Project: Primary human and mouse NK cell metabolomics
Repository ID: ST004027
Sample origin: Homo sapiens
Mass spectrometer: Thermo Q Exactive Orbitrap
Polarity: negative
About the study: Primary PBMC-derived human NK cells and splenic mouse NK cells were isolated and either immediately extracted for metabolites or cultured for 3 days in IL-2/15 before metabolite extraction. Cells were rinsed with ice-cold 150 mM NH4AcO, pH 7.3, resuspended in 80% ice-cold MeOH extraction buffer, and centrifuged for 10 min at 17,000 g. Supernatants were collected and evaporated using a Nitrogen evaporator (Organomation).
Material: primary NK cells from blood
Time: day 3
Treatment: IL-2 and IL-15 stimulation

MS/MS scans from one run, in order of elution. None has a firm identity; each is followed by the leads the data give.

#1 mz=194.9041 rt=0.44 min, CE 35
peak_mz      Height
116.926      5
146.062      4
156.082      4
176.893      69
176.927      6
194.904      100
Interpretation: Reads as inorganic or metal-containing ion.

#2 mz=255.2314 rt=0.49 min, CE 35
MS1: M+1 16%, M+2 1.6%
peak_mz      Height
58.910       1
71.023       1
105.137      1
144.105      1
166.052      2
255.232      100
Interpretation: Best ion formula, uncertain: C16H31O2-.

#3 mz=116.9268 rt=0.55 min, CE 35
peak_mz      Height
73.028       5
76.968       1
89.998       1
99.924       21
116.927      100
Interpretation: Reads as inorganic or metal-containing ion.

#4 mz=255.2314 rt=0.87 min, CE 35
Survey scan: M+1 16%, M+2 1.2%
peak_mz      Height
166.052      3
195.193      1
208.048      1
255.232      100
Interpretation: Best ion formula, uncertain: C16H31O2-.

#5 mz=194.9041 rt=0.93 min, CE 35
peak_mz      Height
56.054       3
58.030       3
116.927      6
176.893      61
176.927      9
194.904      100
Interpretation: Reads as inorganic or metal-containing ion.

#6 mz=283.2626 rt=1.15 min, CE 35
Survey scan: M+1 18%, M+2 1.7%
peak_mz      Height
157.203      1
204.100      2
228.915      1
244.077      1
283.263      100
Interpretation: Best ion formula, uncertain: C18H35O2-.

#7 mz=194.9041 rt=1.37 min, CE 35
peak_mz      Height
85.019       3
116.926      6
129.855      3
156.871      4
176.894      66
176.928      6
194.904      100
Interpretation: Reads as inorganic or metal-containing ion.

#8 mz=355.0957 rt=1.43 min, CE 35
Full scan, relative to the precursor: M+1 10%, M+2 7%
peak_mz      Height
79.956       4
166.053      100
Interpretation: Tentative formulas, best first: C15H19N2O6S-, score 0.27. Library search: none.

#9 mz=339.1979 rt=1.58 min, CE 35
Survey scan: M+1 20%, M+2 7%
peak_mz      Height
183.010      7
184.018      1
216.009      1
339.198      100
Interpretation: The ion is C19H31O3S-. A better scan would help confirm this.

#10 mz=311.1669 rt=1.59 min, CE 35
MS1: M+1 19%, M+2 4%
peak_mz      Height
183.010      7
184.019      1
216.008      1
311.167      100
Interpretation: The ion is C17H27O3S-. A better scan would help confirm this.

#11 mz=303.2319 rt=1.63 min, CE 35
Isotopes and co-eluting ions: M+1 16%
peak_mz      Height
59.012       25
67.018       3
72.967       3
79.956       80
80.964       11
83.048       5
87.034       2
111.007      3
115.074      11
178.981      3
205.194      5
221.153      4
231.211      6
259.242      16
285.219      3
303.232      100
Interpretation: The ion is C20H31O2-.

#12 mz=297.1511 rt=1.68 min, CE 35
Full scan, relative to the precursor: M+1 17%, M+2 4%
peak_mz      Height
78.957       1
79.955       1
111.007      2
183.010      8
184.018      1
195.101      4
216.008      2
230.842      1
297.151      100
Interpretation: Reads as metal adduct ion.

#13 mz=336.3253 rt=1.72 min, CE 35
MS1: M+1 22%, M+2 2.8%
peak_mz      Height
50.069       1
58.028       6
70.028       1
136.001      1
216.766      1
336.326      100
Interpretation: Best ion formula, uncertain: C22H42NO-.

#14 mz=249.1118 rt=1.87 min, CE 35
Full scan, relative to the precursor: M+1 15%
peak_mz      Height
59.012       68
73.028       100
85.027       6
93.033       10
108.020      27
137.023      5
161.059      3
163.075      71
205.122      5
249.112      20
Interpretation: Fragments with one fitting formula: 108.020 C4H2N3O-. Tentative formulas, best first: C10H13N6O2-, score 0.09. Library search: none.

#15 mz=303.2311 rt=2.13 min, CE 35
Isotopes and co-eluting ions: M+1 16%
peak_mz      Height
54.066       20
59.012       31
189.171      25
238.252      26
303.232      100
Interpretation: Best ion formula, uncertain: C20H31O2-.

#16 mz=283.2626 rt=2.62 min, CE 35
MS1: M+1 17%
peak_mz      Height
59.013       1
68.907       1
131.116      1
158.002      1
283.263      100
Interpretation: Best ion formula, uncertain: C18H35O2-.

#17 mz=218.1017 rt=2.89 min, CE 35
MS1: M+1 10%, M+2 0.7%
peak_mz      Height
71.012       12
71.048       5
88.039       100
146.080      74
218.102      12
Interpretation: pantothenic acid, CC(C)(CO)C(O)C(=O)NCCC(=O)O; C9H17NO5, [M-H]-. No standard was run.

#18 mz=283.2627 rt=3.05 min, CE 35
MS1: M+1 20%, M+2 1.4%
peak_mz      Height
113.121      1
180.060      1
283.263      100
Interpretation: Best ion formula, uncertain: C18H35O2-. A better scan would help confirm this.

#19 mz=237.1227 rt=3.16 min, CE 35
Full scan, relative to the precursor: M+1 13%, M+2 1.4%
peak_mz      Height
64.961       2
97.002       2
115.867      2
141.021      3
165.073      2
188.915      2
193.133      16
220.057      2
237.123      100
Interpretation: Best ion formula, uncertain: C12H17N2O3-. A better scan would help confirm this.
